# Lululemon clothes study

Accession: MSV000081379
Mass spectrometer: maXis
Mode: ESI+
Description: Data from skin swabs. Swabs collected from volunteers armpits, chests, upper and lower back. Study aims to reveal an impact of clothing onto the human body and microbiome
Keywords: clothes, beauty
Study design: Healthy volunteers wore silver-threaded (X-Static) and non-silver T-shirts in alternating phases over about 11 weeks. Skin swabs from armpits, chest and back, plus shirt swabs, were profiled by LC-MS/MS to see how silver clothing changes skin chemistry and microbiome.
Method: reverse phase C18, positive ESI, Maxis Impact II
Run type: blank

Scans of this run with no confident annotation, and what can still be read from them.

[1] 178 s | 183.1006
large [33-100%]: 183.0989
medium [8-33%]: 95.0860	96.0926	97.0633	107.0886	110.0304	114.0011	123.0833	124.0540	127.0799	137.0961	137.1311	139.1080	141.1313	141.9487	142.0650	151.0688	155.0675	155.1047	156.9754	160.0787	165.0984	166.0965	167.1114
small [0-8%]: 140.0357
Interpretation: Neutral losses: CO to 155.1047, CH2O2 to 137.0961. No formula scored well. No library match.

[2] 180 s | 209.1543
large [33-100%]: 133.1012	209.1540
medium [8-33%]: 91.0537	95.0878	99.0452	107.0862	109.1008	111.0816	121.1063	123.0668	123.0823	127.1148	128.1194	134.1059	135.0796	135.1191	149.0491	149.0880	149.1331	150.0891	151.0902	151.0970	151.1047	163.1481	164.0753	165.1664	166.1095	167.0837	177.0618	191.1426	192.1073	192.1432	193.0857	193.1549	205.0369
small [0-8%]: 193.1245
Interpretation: Best ion formula, uncertain: C13H21O2+.

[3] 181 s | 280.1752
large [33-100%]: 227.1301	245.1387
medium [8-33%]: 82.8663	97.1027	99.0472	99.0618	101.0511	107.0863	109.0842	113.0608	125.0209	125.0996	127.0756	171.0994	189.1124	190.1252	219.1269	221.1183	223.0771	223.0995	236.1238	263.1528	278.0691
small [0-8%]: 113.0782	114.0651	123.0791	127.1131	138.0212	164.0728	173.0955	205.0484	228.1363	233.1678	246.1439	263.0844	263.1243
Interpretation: Best ion formula, uncertain: C12H26NO6+. Confidence 0.62.
Fragment ions: 245.1387 C12H21O5+ (loss of H2O + NH3); 227.1301 C12H19O4+ (loss of 2 H2O + NH3); 189.1124 C9H17O4+ (loss of C3H9NO2); 127.1131 C8H15O+; 127.0756 C7H11O2+; 123.0791 C8H11O+; 113.0608 C6H9O2+; 107.0863 C8H11+; 97.1027 C7H13+

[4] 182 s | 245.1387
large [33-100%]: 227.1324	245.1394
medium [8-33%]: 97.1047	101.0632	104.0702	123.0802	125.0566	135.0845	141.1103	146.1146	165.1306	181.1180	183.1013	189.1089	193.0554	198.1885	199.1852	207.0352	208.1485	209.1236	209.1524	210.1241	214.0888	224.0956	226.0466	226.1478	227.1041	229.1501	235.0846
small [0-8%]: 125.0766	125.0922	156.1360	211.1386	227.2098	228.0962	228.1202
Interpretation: Best ion formula, uncertain: C12H21O5+. This scan alone may not settle the call. Some main peaks are unassigned, so the spectrum may be mixed.

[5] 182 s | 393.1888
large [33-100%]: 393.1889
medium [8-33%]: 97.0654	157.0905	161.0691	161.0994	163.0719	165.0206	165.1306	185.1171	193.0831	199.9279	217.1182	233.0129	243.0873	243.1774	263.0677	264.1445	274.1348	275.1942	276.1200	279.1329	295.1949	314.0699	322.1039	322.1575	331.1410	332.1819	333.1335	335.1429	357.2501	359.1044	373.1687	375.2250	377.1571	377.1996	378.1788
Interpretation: Best ion formula, uncertain: C19H30NaO7+. This ion alone may not settle the call.

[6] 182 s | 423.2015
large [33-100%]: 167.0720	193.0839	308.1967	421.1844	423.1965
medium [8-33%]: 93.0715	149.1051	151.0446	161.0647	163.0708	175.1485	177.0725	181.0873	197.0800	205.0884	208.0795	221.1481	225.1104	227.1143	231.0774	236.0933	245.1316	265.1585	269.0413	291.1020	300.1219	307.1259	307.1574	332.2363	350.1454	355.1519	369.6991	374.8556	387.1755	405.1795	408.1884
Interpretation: Best ion formula, uncertain: C22H31O8+. Confidence 0.54.
Fragment ions: 423.1965 C22H31O8+ (precursor); 355.1519 C21H23O5+ (loss of CH8O3); 307.1574 C17H23O5+; 291.1020 C19H15O3+; 265.1585 C19H21O+; 245.1316 C19H17+; 227.1143 C8H19O7+; 225.1104 C12H17O4+; 205.0884 C12H13O3+; 197.0800 C10H13O4+; 193.0839 C11H13O3+; 181.0873 C10H13O3+; 175.1485 C13H19+; 167.0720 C9H11O3+; 93.0715 C7H9+
Chance of each structure for C22H30O8 [M+H]+: 5,5'-Dimethoxysecoisolariciresinol, COc1cc(CC(CO)C(CO)Cc2cc(OC)c(O)c(OC)c2)cc(OC)c1O (30%); none of these (70%)

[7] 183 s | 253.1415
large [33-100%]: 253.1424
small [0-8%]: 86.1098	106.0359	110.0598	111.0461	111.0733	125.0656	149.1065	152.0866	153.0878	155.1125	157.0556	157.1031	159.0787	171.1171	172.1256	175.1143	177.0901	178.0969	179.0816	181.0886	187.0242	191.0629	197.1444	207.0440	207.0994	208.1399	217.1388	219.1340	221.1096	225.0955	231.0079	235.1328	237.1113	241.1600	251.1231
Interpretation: Best ion formula, uncertain: C12H22NaO4+. This scan alone may not settle the call.

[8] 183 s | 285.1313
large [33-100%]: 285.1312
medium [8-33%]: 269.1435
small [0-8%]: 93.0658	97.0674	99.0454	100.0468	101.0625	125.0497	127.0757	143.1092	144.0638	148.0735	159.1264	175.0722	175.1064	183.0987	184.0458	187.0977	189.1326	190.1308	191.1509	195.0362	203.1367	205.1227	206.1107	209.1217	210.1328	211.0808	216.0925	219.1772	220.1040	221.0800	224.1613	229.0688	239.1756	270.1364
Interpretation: Composition C12H22NaO6+; not identified further. This ion alone may not settle the call.

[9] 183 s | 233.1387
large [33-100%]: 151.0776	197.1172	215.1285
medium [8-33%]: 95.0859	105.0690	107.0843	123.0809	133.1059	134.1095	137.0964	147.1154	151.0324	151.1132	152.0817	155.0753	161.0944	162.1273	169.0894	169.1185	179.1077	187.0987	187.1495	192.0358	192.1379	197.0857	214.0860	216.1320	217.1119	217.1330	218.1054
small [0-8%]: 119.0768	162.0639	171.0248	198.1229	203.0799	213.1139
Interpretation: Best ion formula, uncertain: C11H21O5+. Confidence 0.71.
Fragment ions: 215.1285 C11H19O4+ (loss of H2O); 197.1172 C11H17O3+ (loss of 2 H2O); 187.0987 C9H15O4+ (loss of C2H6O); 179.1077 C11H15O2+ (loss of 3 H2O); 161.0944 C11H13O+ (loss of H8O4); 151.1132 C10H15O+ (loss of CH6O4); 137.0964 C9H13O+ (loss of C2H8O4); 123.0809 C8H11O+; 107.0843 C8H11+; 105.0690 C8H9+; 95.0859 C7H11+

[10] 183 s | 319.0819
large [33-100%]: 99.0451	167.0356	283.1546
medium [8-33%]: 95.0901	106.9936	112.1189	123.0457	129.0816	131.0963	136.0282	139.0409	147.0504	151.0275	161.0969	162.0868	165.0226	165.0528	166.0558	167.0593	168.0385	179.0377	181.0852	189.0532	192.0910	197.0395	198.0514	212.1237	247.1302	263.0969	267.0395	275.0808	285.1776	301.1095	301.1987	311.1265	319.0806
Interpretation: Best ion formula, uncertain: C16H15O7+. This scan alone may not settle the call. Some main peaks are unassigned, so the spectrum may be mixed.

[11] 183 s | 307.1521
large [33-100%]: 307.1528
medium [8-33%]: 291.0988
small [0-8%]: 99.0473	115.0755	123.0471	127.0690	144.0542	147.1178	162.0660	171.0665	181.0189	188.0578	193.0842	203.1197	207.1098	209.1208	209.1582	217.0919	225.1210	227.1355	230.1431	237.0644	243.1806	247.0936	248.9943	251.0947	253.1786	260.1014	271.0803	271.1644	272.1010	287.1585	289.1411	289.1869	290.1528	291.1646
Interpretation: Best ion formula, uncertain: C17H23O5+. This scan alone may not settle the call.

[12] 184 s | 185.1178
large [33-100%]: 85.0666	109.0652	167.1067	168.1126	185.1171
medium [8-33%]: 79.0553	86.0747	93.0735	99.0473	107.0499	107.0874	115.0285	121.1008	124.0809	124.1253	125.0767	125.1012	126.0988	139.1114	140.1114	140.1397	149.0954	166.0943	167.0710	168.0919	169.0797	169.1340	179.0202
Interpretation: C10H17O3+; most likely C10H16O3 as [M+H]+. No structure assigned. Confidence 0.77.
Fragment ions: 185.1171 C10H17O3+ (precursor); 167.1067 C10H15O2+ (loss of H2O); 149.0954 C10H13O+ (loss of 2 H2O); 139.1114 C9H15O+ (loss of CH2O2); 121.1008 C9H13+ (loss of CH2O2 + H2O); 109.0652 C7H9O+ (loss of C3H8O2); 107.0874 C8H11+ (loss of C2H6O3); 107.0499 C7H7O+ (loss of C3H10O2); 85.0666 C5H9O+; 79.0553 C6H7+
Chance of each structure for C10H16O3 [M+H]+: 1,6,6-trimethyl-2,7-dioxabicyclo[3.2.2]nonan-3-one, CC12CCC(CC(=O)O1)C(C)(C)O2 (13%); 4-methyl-6-(2-oxobutyl)oxan-2-one, CCC(=O)CC1CC(C)CC(=O)O1 (6%); CC(=O)CCC1CC(=O)OC1(C)C (4%); none of these (77%)

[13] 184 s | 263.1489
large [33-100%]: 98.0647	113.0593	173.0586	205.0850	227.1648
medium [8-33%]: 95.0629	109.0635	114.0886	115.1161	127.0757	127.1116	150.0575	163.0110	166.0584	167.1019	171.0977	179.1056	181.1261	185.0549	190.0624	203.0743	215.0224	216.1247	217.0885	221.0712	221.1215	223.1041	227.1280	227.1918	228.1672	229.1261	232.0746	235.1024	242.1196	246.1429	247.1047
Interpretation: Best ion formula, uncertain: C12H23O6+. This scan alone may not settle the call. Some main peaks are unassigned, so the spectrum may be mixed.

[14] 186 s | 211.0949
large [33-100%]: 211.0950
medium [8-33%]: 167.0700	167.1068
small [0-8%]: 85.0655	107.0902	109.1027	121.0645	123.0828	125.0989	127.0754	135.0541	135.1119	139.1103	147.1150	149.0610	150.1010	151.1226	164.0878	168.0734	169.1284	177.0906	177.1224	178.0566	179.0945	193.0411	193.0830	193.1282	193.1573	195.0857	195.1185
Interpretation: Best ion formula, uncertain: C11H15O4+. This scan alone may not settle the call.

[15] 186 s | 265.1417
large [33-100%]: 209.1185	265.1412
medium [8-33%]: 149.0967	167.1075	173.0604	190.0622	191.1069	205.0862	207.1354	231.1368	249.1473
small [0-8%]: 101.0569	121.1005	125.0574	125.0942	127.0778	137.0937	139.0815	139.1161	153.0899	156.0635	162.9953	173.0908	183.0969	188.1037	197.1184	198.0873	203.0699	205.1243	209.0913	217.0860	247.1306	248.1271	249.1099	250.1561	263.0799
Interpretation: Best ion formula, uncertain: C15H21O4+. Confidence 0.57.
Fragment ions: 265.1412 C15H21O4+ (precursor); 249.1099 C14H17O4+ (loss of CH4); 247.1306 C15H19O3+ (loss of H2O); 217.0860 C13H13O3+ (loss of C2H8O); 209.1185 C12H17O3+ (loss of C3H4O); 205.1243 C13H17O2+ (loss of C2H4O2); 205.0862 C12H13O3+ (loss of C3H8O); 203.0699 C12H11O3+ (loss of C3H10O); 197.1184 C11H17O3+ (loss of C4H4O); 191.1069 C12H15O2+ (loss of C3H6O2); 167.1075 C10H15O2+ (loss of C5H6O2); 153.0899 C9H13O2+; 149.0967 C10H13O+; 121.1005 C9H13+

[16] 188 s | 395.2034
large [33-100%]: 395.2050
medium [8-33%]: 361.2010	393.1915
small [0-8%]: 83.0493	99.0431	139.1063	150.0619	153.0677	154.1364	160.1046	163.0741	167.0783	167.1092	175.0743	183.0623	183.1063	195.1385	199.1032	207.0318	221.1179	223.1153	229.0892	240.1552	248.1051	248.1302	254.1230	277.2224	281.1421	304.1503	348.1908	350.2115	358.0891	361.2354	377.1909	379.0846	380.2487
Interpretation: Best ion formula, uncertain: C19H32NaO7+. This ion alone may not settle the call.
